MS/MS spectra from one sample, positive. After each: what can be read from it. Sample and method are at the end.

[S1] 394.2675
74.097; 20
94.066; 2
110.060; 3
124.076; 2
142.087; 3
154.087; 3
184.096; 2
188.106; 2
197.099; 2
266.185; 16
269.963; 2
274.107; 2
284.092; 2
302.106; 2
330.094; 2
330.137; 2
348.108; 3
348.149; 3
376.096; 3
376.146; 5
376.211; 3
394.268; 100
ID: Likely formula C19H37N3O4 ([M+Na]+, ion C19H37N3NaO4+). This ion alone may not settle the call. Observed at 3.1 min.

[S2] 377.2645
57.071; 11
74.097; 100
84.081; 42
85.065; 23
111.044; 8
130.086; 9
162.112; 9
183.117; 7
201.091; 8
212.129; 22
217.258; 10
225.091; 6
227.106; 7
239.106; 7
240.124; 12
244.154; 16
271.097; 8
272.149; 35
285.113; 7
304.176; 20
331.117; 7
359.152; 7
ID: Fragments: 85.065 C5H9O+, 84.081 C5H10N+, 74.097 C4H12N+. Tentative composition C18H37N2O6+. Observed at 3.9 min.

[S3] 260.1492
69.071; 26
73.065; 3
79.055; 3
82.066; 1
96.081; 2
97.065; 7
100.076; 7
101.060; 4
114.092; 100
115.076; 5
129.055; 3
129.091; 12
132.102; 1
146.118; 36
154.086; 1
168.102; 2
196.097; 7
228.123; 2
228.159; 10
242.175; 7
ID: Main product ions: 146.118 C7H16NO2+, 114.092 C6H12NO+. [M+H]+ of C12H21NO5, probably 6-(5-carboxypentylamino)-6-oxohexanoic acid, O=C(O)CCCCCNC(=O)CCCCC(=O)O. Class: Fatty Acyls. Observed at 4.1 min.
Candidates for C12H21NO5 [M+H]+, with the chance of each: 0.74 6-(5-carboxypentylamino)-6-oxohexanoic acid, O=C(O)CCCCCNC(=O)CCCCC(=O)O; 0.26 none of these

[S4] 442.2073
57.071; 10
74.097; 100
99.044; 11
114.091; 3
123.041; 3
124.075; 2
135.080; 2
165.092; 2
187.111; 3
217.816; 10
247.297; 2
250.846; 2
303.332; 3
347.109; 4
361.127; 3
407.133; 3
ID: Tentative composition C21H32NO9+. This ion alone may not settle the call. Observed at 4.4 min.

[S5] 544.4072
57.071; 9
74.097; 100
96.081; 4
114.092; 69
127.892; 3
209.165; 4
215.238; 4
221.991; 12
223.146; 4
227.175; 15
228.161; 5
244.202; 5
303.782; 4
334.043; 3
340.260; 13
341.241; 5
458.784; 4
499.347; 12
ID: Small ions: 114.092 C6H12NO+, 74.097 C4H12N+. Observed at 4.4 min.

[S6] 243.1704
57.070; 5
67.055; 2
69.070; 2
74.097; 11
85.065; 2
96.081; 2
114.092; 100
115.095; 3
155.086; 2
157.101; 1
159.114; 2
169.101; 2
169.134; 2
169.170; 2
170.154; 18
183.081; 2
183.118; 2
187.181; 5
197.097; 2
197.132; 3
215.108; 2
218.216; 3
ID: Main product ions: 187.181 C10H23N2O+, 170.154 C10H20NO+, 114.092 C6H12NO+, 74.097 C4H12N+, 57.070 C4H9+. Likely formula C12H22N2O3 ([M+H]+, ion C12H23N2O3+). Observed at 4.5 min.

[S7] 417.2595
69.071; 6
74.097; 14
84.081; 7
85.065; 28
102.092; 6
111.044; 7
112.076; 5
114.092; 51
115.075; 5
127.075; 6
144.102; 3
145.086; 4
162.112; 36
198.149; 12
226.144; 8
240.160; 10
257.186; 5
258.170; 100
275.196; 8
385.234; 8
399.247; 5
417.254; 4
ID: Peaks explained: 162.112 C7H16NO3+, 114.092 C6H12NO+, 85.065 C5H9O+. Ion formula C20H37N2O7+; adduct and structure open. Observed at 4.5 min.

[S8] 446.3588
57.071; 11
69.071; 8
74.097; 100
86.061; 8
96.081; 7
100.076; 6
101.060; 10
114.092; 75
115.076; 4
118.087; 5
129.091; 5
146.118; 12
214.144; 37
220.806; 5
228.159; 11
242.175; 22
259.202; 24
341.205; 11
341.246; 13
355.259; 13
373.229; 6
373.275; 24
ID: Small ions: 146.118 C7H16NO2+, 114.092 C6H12NO+, 101.060 C5H9O2+, 100.076 C5H10NO+, 96.081 C6H10N+, 86.061 C4H8NO+, 74.097 C4H12N+, 69.071 C5H9+. Observed at 4.7 min.

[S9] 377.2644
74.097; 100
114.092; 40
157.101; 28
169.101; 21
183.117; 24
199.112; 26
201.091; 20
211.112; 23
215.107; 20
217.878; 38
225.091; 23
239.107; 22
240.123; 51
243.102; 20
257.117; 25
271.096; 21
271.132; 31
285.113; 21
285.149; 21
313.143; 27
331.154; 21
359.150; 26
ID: Ion formula C18H37N2O6+; adduct and structure open. This ion alone may not settle the call. Some main peaks are unassigned, so the spectrum may be mixed. Observed at 4.8 min.

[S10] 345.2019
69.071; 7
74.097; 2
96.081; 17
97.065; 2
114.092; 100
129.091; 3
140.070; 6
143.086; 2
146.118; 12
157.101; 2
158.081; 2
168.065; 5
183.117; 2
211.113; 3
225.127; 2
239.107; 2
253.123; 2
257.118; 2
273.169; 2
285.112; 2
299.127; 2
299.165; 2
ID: Fragments: 114.092 C6H12NO+, 96.081 C6H10N+. Likely formula C16H28N2O6 ([M+H]+, ion C16H29N2O6+). Observed at 4.8 min.
Candidates for C16H28N2O6 [M+H]+, with the chance of each: 0.17 COC(=O)CCCCCNC(=O)C(=O)NCCCCCC(=O)OC (in silico); 0.83 none of these

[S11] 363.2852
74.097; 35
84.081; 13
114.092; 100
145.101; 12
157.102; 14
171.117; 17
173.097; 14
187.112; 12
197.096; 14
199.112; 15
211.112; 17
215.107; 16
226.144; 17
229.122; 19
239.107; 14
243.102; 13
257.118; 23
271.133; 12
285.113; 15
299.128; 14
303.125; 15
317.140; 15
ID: Tentative formulas, best first: C18H39N2O5+, score 0.19. Small ions: 157.102 C12H13+, 145.101 C11H13+, 114.092 C6H12NO+, 84.081 C5H10N+, 74.097 C4H12N+. Observed at 4.8 min.

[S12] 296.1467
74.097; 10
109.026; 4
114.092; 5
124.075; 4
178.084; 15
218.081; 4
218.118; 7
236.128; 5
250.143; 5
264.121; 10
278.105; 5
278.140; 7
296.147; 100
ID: Tentative composition C13H23NNaO5+. This ion alone may not settle the call. Observed at 4.9 min.

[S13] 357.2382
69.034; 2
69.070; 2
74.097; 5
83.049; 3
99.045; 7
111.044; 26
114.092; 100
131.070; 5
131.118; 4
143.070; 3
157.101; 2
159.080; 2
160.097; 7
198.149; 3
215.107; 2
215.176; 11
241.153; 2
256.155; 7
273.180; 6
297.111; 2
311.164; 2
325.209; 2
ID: Fragments: 215.176 C11H23N2O2+, 114.092 C6H12NO+, 111.044 C6H7O2+. Likely formula C18H32N2O5 ([M+H]+, ion C18H33N2O5+). Class: Fatty Acyls. Observed at 5.1 min.

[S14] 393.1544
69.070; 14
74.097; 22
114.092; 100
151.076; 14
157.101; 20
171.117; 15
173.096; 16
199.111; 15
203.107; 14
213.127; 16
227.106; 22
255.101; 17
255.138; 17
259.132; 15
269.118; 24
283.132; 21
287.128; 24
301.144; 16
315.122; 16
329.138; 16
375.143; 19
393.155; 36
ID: Assigned ions: 287.128 C17H19O4+, 269.118 C17H17O3+, 255.138 C17H19O2+, 157.101 C12H13+. Likely formula C20H24O8 ([M+H]+, ion C20H25O8+). Observed at 5.3 min.
Candidates for C20H24O8 [M+H]+, with the chance of each: 0.08 CC1C(=O)OC2CC34C5CC(C(C)(C)C)C36CC(=O)OC6OC4(C(=O)O5)C21O; 0.07 CC1C(C)C23C(OC(=O)C2O)OC24C(=O)OC1C32C(C)C1OC(=O)C(C)C14C; 0.06 CC1C(=O)OC2CC34C5CC(C(C)(C)C)C36C(OC(=O)C6O)OC4(C(=O)O5)C21; 0.06 CC1=CC(=O)C(O)C2(C)C1CC1OC(=O)C(C)C(CC(=O)O)C13COC(=O)C23; 0.05 CC1C(=O)OC2C1C13OC4OC(=O)CC45C(C(C)(C)C)CC(OC1=O)C35C2O; 0.68 none of these

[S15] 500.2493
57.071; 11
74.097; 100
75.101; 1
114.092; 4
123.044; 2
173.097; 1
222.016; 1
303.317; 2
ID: Tentative formulas, best first: C24H38NO10+, score 0.61. Small ions: 74.097 C4H12N+. Observed at 5.4 min.

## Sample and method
Source given for the study: environmental samples
MS platform: Q Exactive
Run details: method: LC-MS/MS positive mode, Q Exactive; setting: CTD cast seawater; material: seawater dissolved organic matter (PPL extract)
Data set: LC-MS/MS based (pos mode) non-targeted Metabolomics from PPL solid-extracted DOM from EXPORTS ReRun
Tags: dom, EXPORTS, Marine Metabolomics
MassIVE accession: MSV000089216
